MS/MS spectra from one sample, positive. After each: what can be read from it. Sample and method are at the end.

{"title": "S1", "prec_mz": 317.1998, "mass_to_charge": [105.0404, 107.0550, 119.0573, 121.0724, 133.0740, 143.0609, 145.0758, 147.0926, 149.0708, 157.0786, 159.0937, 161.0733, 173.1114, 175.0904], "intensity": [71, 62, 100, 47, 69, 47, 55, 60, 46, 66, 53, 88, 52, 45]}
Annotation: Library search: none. No formula scored well. Small ions: 143.0609 C9H7N2+. Observed at 8.8 min.

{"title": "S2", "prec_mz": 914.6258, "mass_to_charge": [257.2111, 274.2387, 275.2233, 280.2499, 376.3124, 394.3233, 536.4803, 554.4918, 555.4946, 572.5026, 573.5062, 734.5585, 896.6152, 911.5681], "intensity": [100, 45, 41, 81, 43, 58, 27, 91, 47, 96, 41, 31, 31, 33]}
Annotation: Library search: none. No formula scored well. Neutral losses: H2O to 896.6152, C6H12O6 to 734.5585. Observed at 8.8 min.

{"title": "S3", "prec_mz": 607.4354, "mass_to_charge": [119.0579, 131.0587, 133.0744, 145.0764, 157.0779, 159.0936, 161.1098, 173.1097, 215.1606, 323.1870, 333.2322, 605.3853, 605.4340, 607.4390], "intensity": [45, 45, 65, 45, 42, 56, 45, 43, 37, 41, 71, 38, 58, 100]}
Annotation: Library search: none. No formula scored well. Observed at 8.6 min.

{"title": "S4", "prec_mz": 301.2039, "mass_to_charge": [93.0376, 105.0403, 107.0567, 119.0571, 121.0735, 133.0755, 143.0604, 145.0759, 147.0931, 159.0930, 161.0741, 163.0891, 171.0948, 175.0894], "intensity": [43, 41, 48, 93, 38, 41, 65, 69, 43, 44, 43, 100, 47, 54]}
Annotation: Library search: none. No formula scored well. Small ions: 143.0604 C9H7N2+. Observed at 8.8 min.

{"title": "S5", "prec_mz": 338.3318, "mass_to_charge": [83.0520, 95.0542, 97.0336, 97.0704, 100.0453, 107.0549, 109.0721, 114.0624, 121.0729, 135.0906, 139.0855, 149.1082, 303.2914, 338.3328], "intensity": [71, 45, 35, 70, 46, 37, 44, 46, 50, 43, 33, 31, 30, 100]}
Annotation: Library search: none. No formula scored well. Observed at 8.8 min.

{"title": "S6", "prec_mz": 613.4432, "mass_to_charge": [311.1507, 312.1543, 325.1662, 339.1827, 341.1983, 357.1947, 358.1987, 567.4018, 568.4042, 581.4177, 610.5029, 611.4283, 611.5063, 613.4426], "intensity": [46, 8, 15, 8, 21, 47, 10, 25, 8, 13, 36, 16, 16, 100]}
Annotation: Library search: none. No formula scored well. Neutral losses: C2H6O to 567.4018. Observed at 8.8 min.

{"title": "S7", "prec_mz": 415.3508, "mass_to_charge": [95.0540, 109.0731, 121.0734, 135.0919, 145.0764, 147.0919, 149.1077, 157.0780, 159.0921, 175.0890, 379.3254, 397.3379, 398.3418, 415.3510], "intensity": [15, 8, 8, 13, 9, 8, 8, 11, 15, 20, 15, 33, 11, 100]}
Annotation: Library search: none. No formula scored well. Small ions: 149.1077 C9H13N2+, 135.0919 C8H11N2+. Observed at 8.7 min.

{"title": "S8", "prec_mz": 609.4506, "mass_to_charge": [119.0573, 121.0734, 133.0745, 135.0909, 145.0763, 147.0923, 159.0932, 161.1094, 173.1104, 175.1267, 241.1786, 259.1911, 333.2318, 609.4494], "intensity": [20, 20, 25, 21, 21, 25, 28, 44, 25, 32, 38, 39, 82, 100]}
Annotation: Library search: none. No formula scored well. Observed at 8.7 min.

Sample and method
Organism or sample type: Sarcophyton glaucum
MS platform: maXis
Study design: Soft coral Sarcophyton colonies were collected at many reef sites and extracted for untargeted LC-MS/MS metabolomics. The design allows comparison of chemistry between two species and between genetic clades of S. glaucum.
Method: C18 reverse phase, ESI positive, maXis
Genotype: clade D
Material: soft coral tissue, dried
Extract: dichloromethane-methanol (1:1)
Latitude and longitude as deposited: 7.31 N, 134.52 E
Project: Sarcophyton coral samples from Palau
Accession: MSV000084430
